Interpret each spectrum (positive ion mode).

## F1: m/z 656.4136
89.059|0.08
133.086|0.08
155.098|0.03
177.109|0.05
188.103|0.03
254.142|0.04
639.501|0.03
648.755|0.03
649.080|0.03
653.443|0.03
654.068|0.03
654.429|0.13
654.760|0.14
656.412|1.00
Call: By mass alone: 133.086 C6H13O3+, 89.059 C4H9O2+. Commonly read as 133.086 (polyethylene glycol unit), 89.059 (polyethylene glycol unit), though other structures fit. Eluted at 7.7 min.

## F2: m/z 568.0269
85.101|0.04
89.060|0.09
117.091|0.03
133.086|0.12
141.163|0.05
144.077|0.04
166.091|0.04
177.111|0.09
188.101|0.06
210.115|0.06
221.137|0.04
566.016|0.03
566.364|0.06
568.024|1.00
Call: By mass alone: 141.163 C10H21+, 133.086 C6H13O3+, 117.091 C6H13O2+, 85.101 C6H13+. Commonly read as 133.086 (polyethylene glycol unit), though other structures fit. Eluted at 7.8 min.

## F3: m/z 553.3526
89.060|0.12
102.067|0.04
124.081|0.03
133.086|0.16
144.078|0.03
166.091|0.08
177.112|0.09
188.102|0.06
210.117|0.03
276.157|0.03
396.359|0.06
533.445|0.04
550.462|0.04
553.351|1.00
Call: Best ion formula, uncertain: C32H50NaO6+. A better scan would help confirm this. Eluted at 7.8 min.

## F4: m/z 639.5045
89.060|0.41
97.102|0.08 <C7H13+>
133.085|0.59
149.137|0.08
177.112|0.14
265.162|0.10
313.309|0.19 <C20H41O2+>
357.335|0.17 <C22H45O3+>
358.344|0.09
415.253|0.10 <C18H39O10+>
635.917|0.17
636.423|0.14
637.423|0.14
639.507|1.00 <C34H71O10+ (precursor)>
Call: Best ion formula, uncertain: C34H71O10+. A better scan would help confirm this. Eluted at 7.7 min.
Structure candidates for C34H70O10 [M+H]+, most likely first: CCCCCCCCCCCCCCCCOCCOCCOCCOCCOCCOCCOCCOCCOCCO (0.15) | CC(C)(C)OCCCCCCCCCCCCCCOCCOCCOCCOCCOCCOCCOCCOCCO (0.04) | something else (0.81)

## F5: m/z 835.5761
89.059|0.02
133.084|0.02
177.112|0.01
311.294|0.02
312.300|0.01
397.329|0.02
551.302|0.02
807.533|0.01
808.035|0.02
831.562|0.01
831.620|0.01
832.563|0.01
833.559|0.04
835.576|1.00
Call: Best ion formula, uncertain: C42H84NaO14+. Another ion of the same compound would help confirm this. Eluted at 7.8 min.

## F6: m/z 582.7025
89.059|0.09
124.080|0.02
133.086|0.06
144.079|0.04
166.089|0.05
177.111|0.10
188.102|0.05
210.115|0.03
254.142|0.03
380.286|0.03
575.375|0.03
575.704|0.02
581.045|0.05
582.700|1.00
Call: By mass alone: 133.086 C6H13O3+, 89.059 C4H9O2+. Commonly read as 133.086 (polyethylene glycol unit), 89.059 (polyethylene glycol unit), though other structures fit. Eluted at 7.8 min.

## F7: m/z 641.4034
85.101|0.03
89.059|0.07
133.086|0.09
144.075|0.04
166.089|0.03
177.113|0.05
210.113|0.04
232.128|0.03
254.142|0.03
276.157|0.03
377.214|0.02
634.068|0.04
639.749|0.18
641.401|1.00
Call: Best ion formula, uncertain: C36H58NaO8+. A better scan would help confirm this. Eluted at 7.8 min.

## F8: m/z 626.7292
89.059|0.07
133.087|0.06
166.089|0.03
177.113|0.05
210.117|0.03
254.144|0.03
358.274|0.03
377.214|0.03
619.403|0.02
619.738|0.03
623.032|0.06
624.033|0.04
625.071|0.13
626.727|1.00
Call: By mass alone: 89.059 C4H9O2+. Commonly read as 89.059 (polyethylene glycol unit), though other structures fit. Eluted at 7.8 min.

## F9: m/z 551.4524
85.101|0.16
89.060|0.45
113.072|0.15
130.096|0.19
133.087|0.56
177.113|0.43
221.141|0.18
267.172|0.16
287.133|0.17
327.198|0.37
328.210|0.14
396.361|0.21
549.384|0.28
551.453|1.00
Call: The ion is C30H63O8+. A better scan would help confirm this. Eluted at 7.7 min.

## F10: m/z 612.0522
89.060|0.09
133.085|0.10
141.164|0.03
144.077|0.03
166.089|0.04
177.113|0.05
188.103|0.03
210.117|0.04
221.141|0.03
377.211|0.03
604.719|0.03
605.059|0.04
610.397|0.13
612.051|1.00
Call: By mass alone: 141.164 C10H21+, 89.060 C4H9O2+. Commonly read as 89.060 (polyethylene glycol unit), though other structures fit. Eluted at 7.8 min.

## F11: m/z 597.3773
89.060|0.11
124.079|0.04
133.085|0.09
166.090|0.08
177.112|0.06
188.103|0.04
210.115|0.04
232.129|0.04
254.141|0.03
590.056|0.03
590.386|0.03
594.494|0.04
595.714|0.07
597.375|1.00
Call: By mass alone: 89.060 C4H9O2+. Commonly read as 89.060 (polyethylene glycol unit), though other structures fit. Eluted at 7.8 min.

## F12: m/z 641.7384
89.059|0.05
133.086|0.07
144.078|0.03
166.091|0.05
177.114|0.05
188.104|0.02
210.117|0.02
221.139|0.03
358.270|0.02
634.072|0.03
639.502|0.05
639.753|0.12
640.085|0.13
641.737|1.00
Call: By mass alone: 133.086 C6H13O3+, 89.059 C4H9O2+. Commonly read as 133.086 (polyethylene glycol unit), 89.059 (polyethylene glycol unit), though other structures fit. Eluted at 7.7 min.

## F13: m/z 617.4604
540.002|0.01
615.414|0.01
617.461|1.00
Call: Best ion formula, uncertain: C32H66NaO9+. Another ion of the same compound would help confirm this. Eluted at 7.7 min.

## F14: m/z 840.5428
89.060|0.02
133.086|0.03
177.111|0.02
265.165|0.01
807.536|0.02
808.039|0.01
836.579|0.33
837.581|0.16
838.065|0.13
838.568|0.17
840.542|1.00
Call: By mass alone: 133.086 C6H13O3+, 89.060 C4H9O2+. Eluted at 7.8 min.

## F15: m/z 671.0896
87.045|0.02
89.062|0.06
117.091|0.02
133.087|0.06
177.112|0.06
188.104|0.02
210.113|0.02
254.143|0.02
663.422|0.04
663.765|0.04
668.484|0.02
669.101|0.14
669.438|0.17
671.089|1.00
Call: By mass alone: 117.091 C6H13O2+, 87.045 C4H7O2+. Eluted at 7.7 min.
